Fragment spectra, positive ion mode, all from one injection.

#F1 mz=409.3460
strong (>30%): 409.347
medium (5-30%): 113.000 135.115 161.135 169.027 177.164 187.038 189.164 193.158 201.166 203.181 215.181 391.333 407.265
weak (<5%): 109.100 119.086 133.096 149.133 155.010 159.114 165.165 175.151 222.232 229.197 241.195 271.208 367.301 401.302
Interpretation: Best ion formula, uncertain: C29H45O+. Retention 487 s.

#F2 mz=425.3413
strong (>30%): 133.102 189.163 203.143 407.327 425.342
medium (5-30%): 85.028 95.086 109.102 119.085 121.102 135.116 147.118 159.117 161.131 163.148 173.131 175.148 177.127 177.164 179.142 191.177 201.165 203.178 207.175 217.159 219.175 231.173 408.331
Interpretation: Ion C29H45O2+, likely [M+H]+ of C29H44O2; structure open. (p = 0.77). Retention 478 s.
Assigned peaks: m/z 425.342 C29H45O2+ (precursor); m/z 219.175 C15H23O+; m/z 217.159 C15H21O+; m/z 207.175 C14H23O+; m/z 203.143 C14H19O+; m/z 201.165 C15H21+; m/z 189.163 C14H21+; m/z 177.164 C13H21+; m/z 177.127 C12H17O+; m/z 175.148 C13H19+; m/z 163.148 C12H19+; m/z 159.117 C12H15+; m/z 133.102 C10H13+; m/z 121.102 C9H13+; m/z 119.085 C9H11+; m/z 109.102 C8H13+; m/z 95.086 C7H11+; m/z 85.028 C4H5O2+

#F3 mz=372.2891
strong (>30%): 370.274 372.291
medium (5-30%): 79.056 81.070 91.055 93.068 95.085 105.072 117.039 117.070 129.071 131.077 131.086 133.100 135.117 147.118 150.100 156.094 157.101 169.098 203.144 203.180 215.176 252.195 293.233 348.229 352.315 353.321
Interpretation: Best ion formula, uncertain: C24H38NO2+. Retention 495 s.

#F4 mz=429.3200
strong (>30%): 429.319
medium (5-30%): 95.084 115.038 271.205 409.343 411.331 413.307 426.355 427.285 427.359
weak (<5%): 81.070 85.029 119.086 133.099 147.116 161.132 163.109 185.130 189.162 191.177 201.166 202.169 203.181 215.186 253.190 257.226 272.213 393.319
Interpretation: Small ions: 161.132 C12H17+, 119.086 C9H11+, 85.029 C4H5O2+, 81.070 C6H9+. Retention 484 s.

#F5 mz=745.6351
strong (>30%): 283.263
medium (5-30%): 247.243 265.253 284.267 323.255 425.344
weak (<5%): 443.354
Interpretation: Best ion formula, uncertain: C47H85O6+. (p = 0.81). Retention 490 s.
Assigned peaks: m/z 283.263 C18H35O2+; m/z 265.253 C18H33O+; m/z 247.243 C18H31+

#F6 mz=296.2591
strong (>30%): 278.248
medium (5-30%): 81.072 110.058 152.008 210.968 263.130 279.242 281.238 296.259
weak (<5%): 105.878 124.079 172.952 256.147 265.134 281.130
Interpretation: Best ion formula, uncertain: C18H34NO2+. (p = 0.86). Retention 471 s.
Assigned peaks: m/z 296.259 C18H34NO2+ (precursor); m/z 278.248 C18H32NO+ (H2O lost)

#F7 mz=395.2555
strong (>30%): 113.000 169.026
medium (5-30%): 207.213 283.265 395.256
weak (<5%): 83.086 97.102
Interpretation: Ranked ion formulas (unconfirmed): C19H40O6P+, score 0.54. Top candidate: [M+H]+ of C19H39O6P. Under C19H40O6P+: fragments: 169.026 C4H10O5P+, 113.000 CH6O4P+, 97.102 C7H13+, 83.086 C6H11+. Retention 479 s.

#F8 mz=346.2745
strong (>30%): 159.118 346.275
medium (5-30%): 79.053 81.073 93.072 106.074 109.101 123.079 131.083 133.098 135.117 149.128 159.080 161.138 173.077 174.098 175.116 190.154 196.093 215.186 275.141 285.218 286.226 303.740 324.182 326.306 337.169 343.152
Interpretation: Best ion formula, uncertain: C22H36NO2+. The call may need more than this one scan. Much of the strong signal is not assigned to this ion. Retention 462 s.

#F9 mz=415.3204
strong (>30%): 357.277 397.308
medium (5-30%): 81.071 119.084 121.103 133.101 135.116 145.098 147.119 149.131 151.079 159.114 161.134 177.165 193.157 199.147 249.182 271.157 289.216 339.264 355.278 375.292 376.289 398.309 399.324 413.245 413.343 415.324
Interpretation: Composition C27H43O3+; not identified further. Retention 480 s.

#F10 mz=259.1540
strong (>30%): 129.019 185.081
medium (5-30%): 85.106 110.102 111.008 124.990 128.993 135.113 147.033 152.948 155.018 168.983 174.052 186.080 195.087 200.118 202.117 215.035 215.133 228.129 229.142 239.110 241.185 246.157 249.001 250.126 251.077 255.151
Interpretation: Small ions: 135.113 C5H15N2O2+, 129.019 C5H5O4+. Retention 472 s.

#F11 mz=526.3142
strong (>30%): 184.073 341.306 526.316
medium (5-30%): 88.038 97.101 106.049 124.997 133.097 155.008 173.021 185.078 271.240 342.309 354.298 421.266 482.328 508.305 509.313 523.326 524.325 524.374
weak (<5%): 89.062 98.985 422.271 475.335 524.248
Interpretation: A weak lead: LPS 18:0, C24H48NO9P, [M+H]+. A better scan would help confirm this. (p = 0.69). Retention 482 s.
Assigned peaks: m/z 526.316 C24H49NO9P+ (precursor); m/z 508.305 C24H47NO8P+ (H2O lost); m/z 341.306 C21H41O3+; m/z 184.073 C5H15NO4P+; m/z 173.021 C3H10O6P+; m/z 106.049 C3H8NO3+; m/z 97.101 C7H13+

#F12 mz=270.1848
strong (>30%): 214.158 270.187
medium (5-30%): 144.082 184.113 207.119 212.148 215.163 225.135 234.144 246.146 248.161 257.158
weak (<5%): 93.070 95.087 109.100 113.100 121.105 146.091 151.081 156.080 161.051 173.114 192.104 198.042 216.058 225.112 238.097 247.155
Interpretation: Best ion formula, uncertain: C18H24NO+. Retention 481 s.

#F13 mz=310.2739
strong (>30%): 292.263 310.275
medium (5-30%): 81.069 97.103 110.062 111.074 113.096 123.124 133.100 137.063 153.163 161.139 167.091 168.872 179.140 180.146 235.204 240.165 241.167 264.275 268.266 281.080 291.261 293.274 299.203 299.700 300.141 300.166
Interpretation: Composition C19H36NO2+; not identified further. Retention 503 s.

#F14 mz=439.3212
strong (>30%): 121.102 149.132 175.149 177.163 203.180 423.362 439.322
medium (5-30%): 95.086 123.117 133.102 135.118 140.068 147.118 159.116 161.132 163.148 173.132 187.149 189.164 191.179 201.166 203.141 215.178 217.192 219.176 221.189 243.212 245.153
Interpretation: Composition C29H43O3+; not identified further. (p = 1.00). Retention 493 s.
Assigned peaks: m/z 439.322 C29H43O3+ (precursor); m/z 245.153 C16H21O2+; m/z 243.212 C18H27+; m/z 221.189 C15H25O+; m/z 203.180 C15H23+; m/z 191.179 C14H23+; m/z 189.164 C14H21+; m/z 175.149 C13H19+; m/z 173.132 C13H17+; m/z 163.148 C12H19+; m/z 161.132 C12H17+; m/z 159.116 C12H15+; m/z 149.132 C11H17+; m/z 147.118 C11H15+; m/z 133.102 C10H13+; m/z 123.117 C9H15+; m/z 121.102 C9H13+; m/z 95.086 C7H11+

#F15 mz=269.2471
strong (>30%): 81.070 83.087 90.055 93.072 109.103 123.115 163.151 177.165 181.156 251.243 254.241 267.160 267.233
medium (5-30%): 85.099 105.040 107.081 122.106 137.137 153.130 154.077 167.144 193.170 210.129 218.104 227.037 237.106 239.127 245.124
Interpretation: Composition C17H33O2+; not identified further. Much of the strong signal is not assigned to this ion. Retention 460 s.

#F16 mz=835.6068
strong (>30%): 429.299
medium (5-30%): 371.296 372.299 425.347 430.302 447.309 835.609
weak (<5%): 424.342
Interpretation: Best ion formula, uncertain: C50H84NaO8+. (p = 0.69). Retention 469 s.
Assigned peaks: m/z 835.609 C50H84NaO8+ (precursor); m/z 447.309 C25H44NaO5+; m/z 371.296 C25H39O2+

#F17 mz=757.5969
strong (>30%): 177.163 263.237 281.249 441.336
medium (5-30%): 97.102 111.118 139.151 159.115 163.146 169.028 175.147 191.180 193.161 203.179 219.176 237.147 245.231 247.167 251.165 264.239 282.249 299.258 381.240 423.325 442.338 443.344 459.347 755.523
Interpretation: Small ions: 97.102 C7H13+. Retention 458 s.

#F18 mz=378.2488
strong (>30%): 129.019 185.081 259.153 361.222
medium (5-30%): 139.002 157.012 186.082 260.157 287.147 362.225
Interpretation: Likely Tributyl citrate, CCCCOC(=O)CC(O)(CC(=O)OCCCC)C(=O)OCCCC (C18H32O7, [M+NH4]+). Class: Carboxylic acids and derivatives. (p = 0.71). Retention 473 s.
Assigned peaks: m/z 361.222 C18H33O7+ (NH3 lost); m/z 259.153 C13H23O5+; m/z 185.081 C9H13O4+; m/z 129.019 C5H5O4+
Candidates for C18H32O7 [M+NH4]+, with the chance of each: Tributyl citrate, CCCCOC(=O)CC(O)(CC(=O)OCCCC)C(=O)OCCCC 71%; dibutyl 2-(1-butylperoxyethenyl)-2-hydroxybutanedioate, C=C(OOCCCC)C(O)(CC(=O)OCCCC)C(=O)OCCCC 8%; tris(2-methylpropyl) 2-hydroxypropane-1,2,3-tricarboxylate, CC(C)COC(=O)CC(O)(CC(=O)OCC(C)C)C(=O)OCC(C)C 7%; CCCCOC(=O)CC(O)(CC(=O)OCC(C)C)C(=O)OCCCC 4%; tributyl 1-hydroxypropane-1,2,3-tricarboxylate, CCCCOC(=O)CC(C(=O)OCCCC)C(O)C(=O)OCCCC 3%; not listed 7%

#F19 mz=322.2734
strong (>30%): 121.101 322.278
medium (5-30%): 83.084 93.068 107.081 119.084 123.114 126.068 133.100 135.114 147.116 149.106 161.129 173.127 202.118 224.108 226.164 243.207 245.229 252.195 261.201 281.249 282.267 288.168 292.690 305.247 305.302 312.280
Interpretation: Losses from the precursor: NH3 to 305.247. Small ions: 121.101 C9H13+. Retention 459 s.

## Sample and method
Species: Mus musculus
Mass spectrometer: Bruker impact HD (Q-TOF)
Run details: time: embryonic day 17.5; material: cecum
Study: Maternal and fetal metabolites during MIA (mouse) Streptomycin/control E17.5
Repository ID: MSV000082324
